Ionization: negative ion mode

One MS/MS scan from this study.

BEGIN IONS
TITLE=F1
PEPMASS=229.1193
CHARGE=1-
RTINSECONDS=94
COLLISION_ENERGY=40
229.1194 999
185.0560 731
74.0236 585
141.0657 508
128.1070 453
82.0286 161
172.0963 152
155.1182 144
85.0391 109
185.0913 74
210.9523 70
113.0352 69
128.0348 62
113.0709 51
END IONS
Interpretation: C10H17N2O4-; most likely C10H18N2O4 as [M-H]-. No structure assigned. The spectrum may be mixed.
Assigned peaks: 229.1194 = precursor; 185.0913 = C8H13N2O3- (C2H4O lost); 185.0560 = C7H9N2O4- (C3H8 lost); 172.0963 = C8H14NO3- (C2H3NO lost); 155.1182 = C8H15N2O- (C2H2O3 lost); 141.0657 = C6H9N2O2- (C4H8O2 lost); 128.1070 = C7H14NO-; 128.0348 = C5H6NO3-; 113.0709 = C5H9N2O-; 113.0352 = C4H5N2O2-; 85.0391 = C3H5N2O-; 82.0286 = C4H4NO-; 74.0236 = C2H4NO2-
